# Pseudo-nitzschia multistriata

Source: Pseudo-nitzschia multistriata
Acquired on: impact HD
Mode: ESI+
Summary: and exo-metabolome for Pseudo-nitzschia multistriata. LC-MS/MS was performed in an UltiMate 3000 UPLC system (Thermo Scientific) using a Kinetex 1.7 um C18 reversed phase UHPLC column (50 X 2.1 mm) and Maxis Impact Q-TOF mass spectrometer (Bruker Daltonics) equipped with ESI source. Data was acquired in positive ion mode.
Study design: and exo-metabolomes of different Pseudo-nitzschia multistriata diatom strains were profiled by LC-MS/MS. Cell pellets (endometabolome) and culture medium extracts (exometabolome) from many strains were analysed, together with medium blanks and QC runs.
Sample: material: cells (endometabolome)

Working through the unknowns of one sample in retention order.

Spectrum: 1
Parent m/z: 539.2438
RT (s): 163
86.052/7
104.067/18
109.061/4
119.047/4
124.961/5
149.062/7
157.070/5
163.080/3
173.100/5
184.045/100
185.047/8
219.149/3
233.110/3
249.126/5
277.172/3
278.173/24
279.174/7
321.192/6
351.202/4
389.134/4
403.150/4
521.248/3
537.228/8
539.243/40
Tentative composition C26H39N2O8S+. Estimated probability 0.58.
Annotated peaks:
  539.243 C26H39N2O8S+ precursor
  389.134 C19H21N2O7+
  249.126 C10H21N2O3S+
  184.045 C4H10NO7+
  109.061 C2H9N2O3+

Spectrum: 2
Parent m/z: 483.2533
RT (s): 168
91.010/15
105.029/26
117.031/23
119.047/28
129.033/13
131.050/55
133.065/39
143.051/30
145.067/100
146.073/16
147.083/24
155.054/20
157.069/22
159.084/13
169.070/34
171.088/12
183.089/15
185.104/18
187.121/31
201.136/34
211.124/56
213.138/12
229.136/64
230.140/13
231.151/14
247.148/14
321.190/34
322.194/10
Low-mass fragments fit 171.088 C6H11N4O2+.

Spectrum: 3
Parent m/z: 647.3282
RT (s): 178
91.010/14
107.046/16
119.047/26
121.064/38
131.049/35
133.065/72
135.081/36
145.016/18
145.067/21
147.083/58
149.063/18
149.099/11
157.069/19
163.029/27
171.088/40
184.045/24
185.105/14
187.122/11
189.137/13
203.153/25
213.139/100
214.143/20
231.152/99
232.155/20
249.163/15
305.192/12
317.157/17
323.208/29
Tentative composition C31H51O14+. Another ion of the same compound would help confirm this. Some main peaks are unassigned, so the spectrum may be mixed.

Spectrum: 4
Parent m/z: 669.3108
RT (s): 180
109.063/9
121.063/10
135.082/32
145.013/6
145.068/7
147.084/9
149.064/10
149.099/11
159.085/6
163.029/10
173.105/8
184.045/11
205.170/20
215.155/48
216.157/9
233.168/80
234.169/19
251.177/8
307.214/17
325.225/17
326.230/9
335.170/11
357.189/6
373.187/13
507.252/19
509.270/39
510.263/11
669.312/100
Tentative composition C31H50NaO14+. A better scan would help confirm this.

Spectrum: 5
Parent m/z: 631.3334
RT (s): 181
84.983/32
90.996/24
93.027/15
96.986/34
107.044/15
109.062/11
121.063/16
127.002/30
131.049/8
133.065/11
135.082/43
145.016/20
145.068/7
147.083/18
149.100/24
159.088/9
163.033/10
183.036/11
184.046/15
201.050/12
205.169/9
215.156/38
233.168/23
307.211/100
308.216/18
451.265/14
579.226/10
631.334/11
Low-mass fragments fit 127.002 C5H3O4+.

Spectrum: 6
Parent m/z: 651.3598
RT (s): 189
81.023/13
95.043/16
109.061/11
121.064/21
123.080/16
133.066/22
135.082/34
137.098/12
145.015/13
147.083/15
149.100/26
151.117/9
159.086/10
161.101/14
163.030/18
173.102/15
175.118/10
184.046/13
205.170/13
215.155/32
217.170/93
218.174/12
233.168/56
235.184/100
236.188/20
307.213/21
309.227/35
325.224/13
No confident match or formula.

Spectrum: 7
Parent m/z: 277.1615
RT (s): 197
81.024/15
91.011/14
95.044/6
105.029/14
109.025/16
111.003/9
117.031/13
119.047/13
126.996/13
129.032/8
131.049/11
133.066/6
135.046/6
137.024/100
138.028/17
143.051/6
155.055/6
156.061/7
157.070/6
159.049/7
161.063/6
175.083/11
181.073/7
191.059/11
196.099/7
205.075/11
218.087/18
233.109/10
Mass differences fit C3H9N to 218.087. Low-mass fragments fit 131.049 C9H7O+.

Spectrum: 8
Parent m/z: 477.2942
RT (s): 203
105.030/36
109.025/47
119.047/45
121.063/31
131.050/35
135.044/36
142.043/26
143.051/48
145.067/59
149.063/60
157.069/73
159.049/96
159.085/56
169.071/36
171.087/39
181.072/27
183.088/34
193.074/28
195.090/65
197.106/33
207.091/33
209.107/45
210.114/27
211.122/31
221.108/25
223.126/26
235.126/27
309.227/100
Low-mass fragments fit 171.087 C6H11N4O2+.
